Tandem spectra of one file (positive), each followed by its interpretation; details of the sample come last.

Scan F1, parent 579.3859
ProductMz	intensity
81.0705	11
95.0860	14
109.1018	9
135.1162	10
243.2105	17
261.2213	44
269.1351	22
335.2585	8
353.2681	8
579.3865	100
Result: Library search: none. No confident formula. Fragments with one fitting formula: 109.1018 C8H13+, 95.0860 C7H11+, 81.0705 C6H9+. Retention 8.4 min.

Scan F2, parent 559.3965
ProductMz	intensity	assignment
95.0858	1	C7H11+
226.9522	2
247.1303	16	C13H20NaO3+
279.2931	1
303.1564	13	C16H24NaO4+
313.2735	3	C19H37O3+
340.0294	1
392.0721	1
463.3053	1
559.3965	100	C32H56NaO6+ precursor
Result: Best ion formula, uncertain: C32H56NaO6+. Retention 10.9 min.

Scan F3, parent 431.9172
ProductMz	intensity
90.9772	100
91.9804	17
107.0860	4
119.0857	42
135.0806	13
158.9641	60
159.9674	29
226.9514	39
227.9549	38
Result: Reads as inorganic or metal-containing ion. Estimated probability 0.80. Retention 13.7 min.

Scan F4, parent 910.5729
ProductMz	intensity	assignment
81.0342	27	C5H5O+
81.0707	15	C6H9+
83.0862	21	C6H11+
95.0494	17	C6H7O+
193.1224	58	C12H17O2+
211.1329	72	C12H19O3+
267.1592	29	C15H23O4+
285.1696	75	C15H25O5+
341.3047	100	C21H41O3+
551.4308	99	C33H59O6+
Result: Ion C45H84NO17+, likely [M+NH4]+ of C45H80O17; structure open. Estimated probability 0.81. Retention 7.7 min.

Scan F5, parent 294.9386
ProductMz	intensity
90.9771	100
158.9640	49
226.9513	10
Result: Reads as inorganic or metal-containing ion. Estimated probability 0.80. Retention 10.5 min.

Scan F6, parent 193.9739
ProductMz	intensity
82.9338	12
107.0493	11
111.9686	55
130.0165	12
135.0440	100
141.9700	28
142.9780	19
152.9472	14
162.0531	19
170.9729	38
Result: Reads as inorganic or metal-containing ion. Estimated probability 0.80. Retention 14.4 min.

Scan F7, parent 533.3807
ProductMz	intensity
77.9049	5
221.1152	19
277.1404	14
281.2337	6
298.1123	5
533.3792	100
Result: Best ion formula, uncertain: C30H54NaO6+. Retention 10.6 min.

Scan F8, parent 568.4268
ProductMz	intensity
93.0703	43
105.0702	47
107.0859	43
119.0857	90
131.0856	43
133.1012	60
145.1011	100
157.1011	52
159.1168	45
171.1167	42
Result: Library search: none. Ranked ion formulas (unconfirmed): C36H59NO2P+, score 0.12. Fragments with one fitting formula: 171.1167 C13H15+, 159.1168 C12H15+, 157.1011 C12H13+, 145.1011 C11H13+, 133.1012 C10H13+, 131.0856 C10H11+, 119.0857 C9H11+, 107.0859 C8H11+, 105.0702 C8H9+, 93.0703 C7H9+. Retention 10.5 min.

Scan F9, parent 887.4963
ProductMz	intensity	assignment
85.0290	6	C4H5O2+
91.0396	5	C3H7O3+
97.0289	6	C5H5O2+
405.1376	6	C15H26NaO11+
469.2034	12	C30H29O5+
497.3139	6
631.2566	22	C27H44NaO15+
659.3622	10	C31H56NaO13+
725.4406	5
887.4960	100	C43H76NaO17+ precursor
Result: Ion C43H76NaO17+, likely [M+Na]+ of C43H76O17; structure open. This scan alone may not settle the call. Estimated probability 0.71. Retention 6.7 min.

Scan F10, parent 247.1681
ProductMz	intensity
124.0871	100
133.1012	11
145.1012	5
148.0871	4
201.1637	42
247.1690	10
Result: Best ion formula, uncertain: C16H23O2+. This scan alone may not settle the call. Retention 8.1 min.

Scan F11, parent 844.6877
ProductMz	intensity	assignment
109.1017	9	C8H13+
119.0856	12	C9H11+
121.1015	11	C9H13+
245.2264	8	C18H29+
262.2525	63	C18H32N+
280.2627	48
298.2723	23
646.6114	18
664.6242	100	C42H82NO4+
682.6273	19	C46H82O3+•
Result: Ion C48H94NO10+, likely [M+H]+ of C48H93NO10; structure open. Estimated probability 0.89. Retention 12.3 min.

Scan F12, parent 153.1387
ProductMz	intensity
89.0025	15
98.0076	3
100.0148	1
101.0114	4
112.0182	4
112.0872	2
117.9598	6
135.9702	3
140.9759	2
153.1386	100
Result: Best ion formula, uncertain: C9H17N2+. The call may need more than this one scan. Retention 8.8 min.

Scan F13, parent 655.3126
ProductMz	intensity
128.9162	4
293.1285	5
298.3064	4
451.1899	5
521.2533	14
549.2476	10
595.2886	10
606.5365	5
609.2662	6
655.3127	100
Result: Best ion formula, uncertain: C37H43N4O7+. Retention 7.7 min.

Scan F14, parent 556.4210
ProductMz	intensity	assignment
81.0341	34	C5H5O+
83.0861	41	C6H11+
97.1015	22	C7H13+
175.1113	20	C12H15O+
193.1222	52	C12H17O2+
211.1327	51	C12H19O3+
267.1592	19	C15H23O4+
285.1695	43	C15H25O5+
311.2580	100	C19H35O3+
521.3834	89	C31H53O6+
Result: Best ion formula, uncertain: C31H58NO7+. Retention 9.3 min.

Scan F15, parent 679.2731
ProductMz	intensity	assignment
515.2383	5
543.2327	11
560.2377	9	C29H35N3NaO7+
571.2255	10
575.2626	53
603.2578	34	C34H36N4NaO5+
620.2623	11
635.2835	100	C35H40N4NaO6+
647.2486	7	C35H36N4NaO7+
679.2730	19	C36H40N4NaO8+ precursor
Result: Best ion formula, uncertain: C36H40N4NaO8+. Estimated probability 0.50. Retention 9.6 min.
Ranked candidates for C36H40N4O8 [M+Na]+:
Cc1c2[nH]c(c1CCC(=O)O)C=c1[nH]c(c(CCC(=O)O)c1C)=Cc1[nH]c(c(CCC(=O)O)c1C)C=c1[nH]c(c(CCC(=O)O)c1C)=C2, p=8%
CCc1c(C)c2cc3[nH]c(cc4nc(c(CC(=O)OC)c5nc(cc1[nH]2)C(C)=C5C(=O)OC)C(CCC(=O)OC)C4C)c(C)c3C(=O)O, p=4%
other, p=88%

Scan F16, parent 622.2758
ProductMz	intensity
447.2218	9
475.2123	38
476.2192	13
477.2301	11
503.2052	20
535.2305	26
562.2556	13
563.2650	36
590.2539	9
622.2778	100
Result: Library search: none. No confident formula. Losses from the precursor: C2H4O2 to 562.2556, C6H10O4 to 476.2192. Retention 10.3 min.

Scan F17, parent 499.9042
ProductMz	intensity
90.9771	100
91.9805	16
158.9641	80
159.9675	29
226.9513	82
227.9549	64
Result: Reads as inorganic or metal-containing ion. Estimated probability 0.80. Retention 13.6 min.

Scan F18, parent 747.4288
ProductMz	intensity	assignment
85.0291	4	C4H5O2+
121.8944	4
312.2249	4
467.1913	26
519.2148	5
521.3091	11	C27H46NaO8+
569.3000	4
747.4284	100	C39H64NaO12+ precursor
Result: Best ion formula, uncertain: C39H64NaO12+. This scan alone may not settle the call. Estimated probability 0.69. Retention 7.9 min.

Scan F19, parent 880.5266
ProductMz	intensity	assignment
81.0706	7	C6H9+
85.0290	8	C4H5O2+
95.0858	8	C7H11+
135.1167	7	C10H15+
145.1013	10	C11H13+
163.1118	22	C11H15O+
209.1165	7
283.1538	100	C15H23O5+
313.2734	91	C19H37O3+
521.3834	41	C31H53O6+
Result: Ion C43H78NO17+, likely [M+NH4]+ of C43H74O17; structure open. Estimated probability 0.78. Retention 7.2 min.

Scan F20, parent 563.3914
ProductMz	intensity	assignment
81.0704	1	C6H9+
83.0860	1	C6H11+
95.0859	1	C7H11+
251.1251	13	C12H20NaO4+
307.1513	13	C15H24NaO5+
313.2731	4
563.3913	100	C31H56NaO7+ precursor
Result: Best ion formula, uncertain: C31H56NaO7+. Retention 9.7 min.

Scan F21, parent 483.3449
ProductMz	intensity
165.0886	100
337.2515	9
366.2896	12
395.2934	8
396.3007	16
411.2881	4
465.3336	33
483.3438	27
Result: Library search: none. Ranked ion formulas (unconfirmed): C29H48NaO4+, score 0.29. Retention 8.2 min.

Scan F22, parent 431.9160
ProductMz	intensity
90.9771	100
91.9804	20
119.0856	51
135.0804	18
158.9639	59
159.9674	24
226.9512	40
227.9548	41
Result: Reads as inorganic or metal-containing ion. Estimated probability 0.80. Retention 13.0 min.

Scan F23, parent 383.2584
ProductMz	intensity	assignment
93.0704	70	C7H9+
105.0702	62	C8H9+
107.0857	49	C8H11+
119.0856	52	C9H11+
121.1012	52	C9H13+
145.1009	56	C11H13+
157.1010	60	C12H13+
165.0909	68	C10H13O2+
221.1532	100	C14H21O2+
383.2580	59	C25H35O3+ precursor
Result: Ion C25H35O3+, likely [M+H]+ of C25H34O3; structure open. Estimated probability 0.73. Retention 6.8 min.
Ranked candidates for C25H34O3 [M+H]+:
5,6-epoxy-3-hydroxy-5,6-dihydro-12'-apo-beta-caroten-12'-al, CC(C=O)=CC=CC=C(C)C=CC=C(C)C=CC12OC1(C)CC(O)CC2(C)C, p=25%
CC(C=O)=CC=CC=C(C)C=CC=C(C)C=C=C1C(C)(C)CC(O)CC1(C)O, p=4%
CC(C=CC=C(C)C=CC1=C(C)C(=O)C(O)CC1(C)C)=CC=CC=C(C)CO (in silico), p=3%
other, p=68%

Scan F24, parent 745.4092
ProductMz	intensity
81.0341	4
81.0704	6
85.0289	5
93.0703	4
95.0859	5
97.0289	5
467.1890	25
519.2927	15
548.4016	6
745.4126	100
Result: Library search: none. No confident formula. Fragments with one fitting formula: 97.0289 C5H5O2+, 95.0859 C7H11+, 93.0703 C7H9+, 85.0289 C4H5O2+, 81.0704 C6H9+, 81.0341 C5H5O+. Retention 7.3 min.

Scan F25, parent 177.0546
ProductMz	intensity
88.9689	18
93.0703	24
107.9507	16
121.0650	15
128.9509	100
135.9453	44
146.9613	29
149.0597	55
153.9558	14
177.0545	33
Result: Best ion formula, uncertain: C10H9O3+. Much of the strong signal is not assigned to this ion. Retention 14.9 min.

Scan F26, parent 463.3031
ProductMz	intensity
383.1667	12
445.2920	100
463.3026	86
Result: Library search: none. Ranked ion formulas (unconfirmed): C25H44NaO6+, score 0.19. Retention 6.3 min.

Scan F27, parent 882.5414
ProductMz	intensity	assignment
81.0340	23	C5H5O+
83.0861	22	C6H11+
175.1117	15	C12H15O+
193.1222	52	C12H17O2+
211.1327	63	C12H19O3+
267.1588	21	C15H23O4+
285.1693	68	C15H25O5+
313.2733	89	C19H37O3+
505.3887	15	C31H53O5+
523.3990	100	C31H55O6+
Result: Ion C43H80NO17+, likely [M+NH4]+ of C43H76O17; structure open. Estimated probability 0.81. Retention 6.7 min.

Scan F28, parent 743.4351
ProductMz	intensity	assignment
79.0547	6	C6H7+
97.0287	6	C5H5O2+
403.2398	6
465.2102	22	C22H34NaO9+
477.3776	6
501.1249	6
519.2981	15
743.4350	100	C40H64NaO11+ precursor
Result: Ion C40H64NaO11+, likely [M+Na]+ of C40H64O11; structure open. This scan alone may not settle the call. Estimated probability 0.71. Retention 8.2 min.

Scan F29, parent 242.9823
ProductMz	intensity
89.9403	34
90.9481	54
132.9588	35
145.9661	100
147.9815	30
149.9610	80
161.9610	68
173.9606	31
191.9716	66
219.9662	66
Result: Reads as inorganic or metal-containing ion. Estimated probability 0.80. Retention 14.2 min.

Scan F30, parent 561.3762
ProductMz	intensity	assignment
249.1096	53	C12H18NaO4+
305.1358	18	C15H22NaO5+
313.2742	3	C19H37O3+
561.3759	100	C31H54NaO7+ precursor
Result: Best ion formula, uncertain: C31H54NaO7+. Estimated probability 0.69. Retention 10.1 min.

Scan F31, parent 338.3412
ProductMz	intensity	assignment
81.0703	32	C6H9+
83.0860	51	C6H11+
95.0860	42	C7H11+
97.1015	49	C7H13+
109.1015	28	C8H13+
121.1013	31	C9H13+
135.1169	40	C10H15+
303.3057	39	C22H39+
321.3148	42	C22H41O+
338.3416	100	C22H44NO+ precursor
Result: Ion C22H44NO+, likely [M+H]+ of C22H43NO; structure open. Estimated probability 0.97. Retention 8.1 min.

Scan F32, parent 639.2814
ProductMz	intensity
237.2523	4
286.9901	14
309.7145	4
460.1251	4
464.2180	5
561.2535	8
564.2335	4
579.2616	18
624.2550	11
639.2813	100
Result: Composition C36H39N4O7+; not identified further. This scan alone may not settle the call. Retention 7.2 min.

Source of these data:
Sample origin: Stachytarpheta cayennensis
MS platform: Q Exactive
Preparation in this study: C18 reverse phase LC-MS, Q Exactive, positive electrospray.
This injection: material: plant; extract: methanol-water (4:1); latitude and longitude as deposited: 21.62 N, 158.02 W; method: C18 reverse phase, positive mode, Q Exactive
Study: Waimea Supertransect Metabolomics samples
